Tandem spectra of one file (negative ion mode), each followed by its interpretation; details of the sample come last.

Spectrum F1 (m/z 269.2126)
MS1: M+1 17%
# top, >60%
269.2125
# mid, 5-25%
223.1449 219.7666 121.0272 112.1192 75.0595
Tentative composition C16H29O3-. This scan alone may not settle the call. Observed at 5.5 min. Energy setting: 25.

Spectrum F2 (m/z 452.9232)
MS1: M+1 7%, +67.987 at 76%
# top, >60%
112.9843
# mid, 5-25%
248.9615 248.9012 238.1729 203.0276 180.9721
Reads as inorganic or metal-containing ion. Estimated probability 0.80. Observed at 5.7 min. Energy setting: 25.

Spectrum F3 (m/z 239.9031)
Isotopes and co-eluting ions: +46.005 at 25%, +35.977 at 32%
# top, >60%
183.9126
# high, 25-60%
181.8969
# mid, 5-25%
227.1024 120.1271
Reads as inorganic or metal-containing ion. Estimated probability 0.65. Observed at 5.5 min. Energy setting: 25.

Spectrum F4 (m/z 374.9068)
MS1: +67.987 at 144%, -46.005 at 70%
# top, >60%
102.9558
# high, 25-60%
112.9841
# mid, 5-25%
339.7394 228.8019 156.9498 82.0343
Reads as inorganic or metal-containing ion. Estimated probability 0.80. Observed at 5.7 min. Energy setting: 25.

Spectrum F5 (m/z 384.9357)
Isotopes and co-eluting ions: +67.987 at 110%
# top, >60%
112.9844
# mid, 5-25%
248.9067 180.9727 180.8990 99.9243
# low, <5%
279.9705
Probably not a sample metabolite as such: salt cluster ion, C6O6F9Na2-. Estimated probability 0.94. Observed at 5.7 min. Energy setting: 25.

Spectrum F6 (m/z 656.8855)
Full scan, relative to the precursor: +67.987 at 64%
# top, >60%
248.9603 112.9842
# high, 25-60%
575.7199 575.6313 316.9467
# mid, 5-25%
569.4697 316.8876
Reads as inorganic or metal-containing ion. Estimated probability 0.65. Observed at 5.7 min. Energy setting: 25.

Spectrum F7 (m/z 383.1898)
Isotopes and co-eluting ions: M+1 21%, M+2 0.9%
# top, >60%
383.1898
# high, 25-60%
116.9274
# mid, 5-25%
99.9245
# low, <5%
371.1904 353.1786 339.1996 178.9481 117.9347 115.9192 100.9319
Probably not a sample metabolite as such: iron adduct ion, FeC16H38NO3Cl-. Estimated probability 0.51. Observed at 5.7 min. Energy setting: 25.

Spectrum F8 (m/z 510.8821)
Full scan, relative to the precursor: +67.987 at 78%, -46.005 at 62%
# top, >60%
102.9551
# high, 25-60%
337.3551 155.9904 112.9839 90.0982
Reads as inorganic or metal-containing ion. This scan alone may not settle the call. Estimated probability 0.78. Observed at 5.6 min. Energy setting: 25.

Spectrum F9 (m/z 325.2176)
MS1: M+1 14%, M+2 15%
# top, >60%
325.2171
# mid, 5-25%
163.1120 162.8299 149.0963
Tentative composition C22H29O2-. This scan alone may not settle the call. Estimated probability 0.88. Observed at 5.5 min. Energy setting: 25.
Peak formulas, by exact mass: m/z 149.0963 C10H13O-; m/z 163.1120 C11H15O-; m/z 325.2171 C22H29O2- precursor

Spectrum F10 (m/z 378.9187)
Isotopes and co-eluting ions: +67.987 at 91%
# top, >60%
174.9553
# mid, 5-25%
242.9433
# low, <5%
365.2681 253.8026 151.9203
Reads as inorganic or metal-containing ion. Estimated probability 0.65. Observed at 5.7 min. Energy setting: 25.

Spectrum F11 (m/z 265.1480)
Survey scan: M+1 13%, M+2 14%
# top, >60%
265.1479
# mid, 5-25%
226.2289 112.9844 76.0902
Composition C12H25O4S-; not identified further. This scan alone may not settle the call. Observed at 5.7 min. Energy setting: 25.

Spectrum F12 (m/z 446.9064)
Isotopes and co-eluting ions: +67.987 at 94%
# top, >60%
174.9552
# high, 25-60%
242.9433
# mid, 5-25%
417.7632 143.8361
Reads as inorganic or metal-containing ion. Estimated probability 0.65. Observed at 5.7 min. Energy setting: 25.

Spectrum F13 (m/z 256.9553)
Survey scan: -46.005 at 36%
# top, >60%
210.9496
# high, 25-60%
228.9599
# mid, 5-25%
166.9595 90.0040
Reads as inorganic or metal-containing ion. This scan alone may not settle the call. Estimated probability 0.78. Observed at 5.5 min. Energy setting: 25.

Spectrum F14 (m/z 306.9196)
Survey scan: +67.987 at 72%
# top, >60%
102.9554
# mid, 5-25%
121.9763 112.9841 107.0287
Reads as inorganic or metal-containing ion. Estimated probability 0.65. Observed at 5.5 min. Energy setting: 25.

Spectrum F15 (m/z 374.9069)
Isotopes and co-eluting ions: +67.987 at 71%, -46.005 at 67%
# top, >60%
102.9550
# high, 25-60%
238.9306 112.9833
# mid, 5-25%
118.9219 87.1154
Reads as inorganic or metal-containing ion. Estimated probability 0.65. Observed at 5.5 min. Energy setting: 25.

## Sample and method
Mass spectrometer: Thermo Q Exactive Orbitrap
Study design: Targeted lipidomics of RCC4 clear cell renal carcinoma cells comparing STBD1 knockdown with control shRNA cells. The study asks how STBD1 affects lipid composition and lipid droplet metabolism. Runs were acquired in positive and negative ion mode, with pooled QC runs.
Run type: pooled QC
Method: negative ion mode
This injection: chromatography: Reversed phase; ACQUITY UPLC CSH C18 (150 x 2.1mm,1.7um); material: Renal cancer cells (RCC4)
Dataset: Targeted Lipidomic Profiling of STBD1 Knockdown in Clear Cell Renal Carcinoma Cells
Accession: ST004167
